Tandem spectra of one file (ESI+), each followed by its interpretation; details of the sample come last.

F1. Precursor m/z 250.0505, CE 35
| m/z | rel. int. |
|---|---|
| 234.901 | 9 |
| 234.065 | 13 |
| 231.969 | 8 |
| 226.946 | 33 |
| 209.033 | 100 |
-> Likely inorganic or metal-containing ion. A better scan would help confirm this. Eluted at 666 s.

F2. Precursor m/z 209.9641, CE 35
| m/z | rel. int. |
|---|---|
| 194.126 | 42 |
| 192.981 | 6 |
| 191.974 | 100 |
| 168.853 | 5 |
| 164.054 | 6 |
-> Likely inorganic or metal-containing ion. Eluted at 637 s.

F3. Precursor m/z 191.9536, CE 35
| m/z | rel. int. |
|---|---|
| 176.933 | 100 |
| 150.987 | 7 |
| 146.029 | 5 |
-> Likely inorganic or metal-containing ion. Eluted at 640 s.

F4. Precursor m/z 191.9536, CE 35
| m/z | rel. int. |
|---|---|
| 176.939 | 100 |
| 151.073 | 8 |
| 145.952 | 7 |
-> Likely inorganic or metal-containing ion. Eluted at 672 s.

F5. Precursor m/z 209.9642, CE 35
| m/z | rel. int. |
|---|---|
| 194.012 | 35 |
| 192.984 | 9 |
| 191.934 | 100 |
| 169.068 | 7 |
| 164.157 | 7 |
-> Likely inorganic or metal-containing ion. A better scan would help confirm this. Eluted at 630 s.

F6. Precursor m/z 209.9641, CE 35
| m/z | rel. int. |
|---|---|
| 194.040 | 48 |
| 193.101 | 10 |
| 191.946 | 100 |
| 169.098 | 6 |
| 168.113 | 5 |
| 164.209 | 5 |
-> Likely inorganic or metal-containing ion. A better scan would help confirm this. Eluted at 633 s.

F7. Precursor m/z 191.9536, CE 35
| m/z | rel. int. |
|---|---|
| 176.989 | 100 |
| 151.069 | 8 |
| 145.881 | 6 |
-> Likely inorganic or metal-containing ion. A better scan would help confirm this. Eluted at 667 s.

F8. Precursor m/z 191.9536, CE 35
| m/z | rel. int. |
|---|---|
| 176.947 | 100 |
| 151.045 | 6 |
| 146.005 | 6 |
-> Likely inorganic or metal-containing ion. Eluted at 661 s.

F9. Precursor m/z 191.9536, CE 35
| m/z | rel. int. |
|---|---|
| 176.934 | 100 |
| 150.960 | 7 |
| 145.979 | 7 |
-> Likely inorganic or metal-containing ion. Eluted at 693 s.

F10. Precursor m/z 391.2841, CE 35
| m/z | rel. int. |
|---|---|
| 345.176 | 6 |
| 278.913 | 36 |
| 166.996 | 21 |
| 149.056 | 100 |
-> Ion formula probably C24H39O4+. A better scan would help confirm this. Much of the strong signal is not assigned to this ion. Eluted at 691 s.

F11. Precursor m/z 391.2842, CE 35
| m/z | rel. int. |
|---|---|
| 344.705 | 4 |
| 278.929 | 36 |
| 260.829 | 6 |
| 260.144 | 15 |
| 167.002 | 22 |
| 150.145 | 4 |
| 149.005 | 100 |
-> Ion formula probably C24H39O4+. A better scan would help confirm this. Much of the strong signal is not assigned to this ion. Eluted at 684 s.

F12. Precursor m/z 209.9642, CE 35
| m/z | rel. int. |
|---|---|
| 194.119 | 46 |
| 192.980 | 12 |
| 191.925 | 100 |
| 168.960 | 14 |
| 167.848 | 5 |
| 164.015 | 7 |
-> Likely inorganic or metal-containing ion. A better scan would help confirm this. Eluted at 634 s.

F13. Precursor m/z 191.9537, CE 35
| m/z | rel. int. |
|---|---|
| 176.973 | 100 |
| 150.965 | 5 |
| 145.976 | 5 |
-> Likely inorganic or metal-containing ion. Eluted at 643 s.

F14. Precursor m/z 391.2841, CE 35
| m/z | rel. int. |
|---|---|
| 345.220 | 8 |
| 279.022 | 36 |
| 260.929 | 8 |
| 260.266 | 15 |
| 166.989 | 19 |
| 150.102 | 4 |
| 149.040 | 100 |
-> Ion formula probably C24H39O4+. A better scan would help confirm this. Eluted at 681 s.

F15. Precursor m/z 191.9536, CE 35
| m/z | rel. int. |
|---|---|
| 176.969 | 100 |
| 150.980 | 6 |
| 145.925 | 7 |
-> Likely inorganic or metal-containing ion. Eluted at 659 s.

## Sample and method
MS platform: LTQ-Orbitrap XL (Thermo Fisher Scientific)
This injection: blank or medium control
Dataset: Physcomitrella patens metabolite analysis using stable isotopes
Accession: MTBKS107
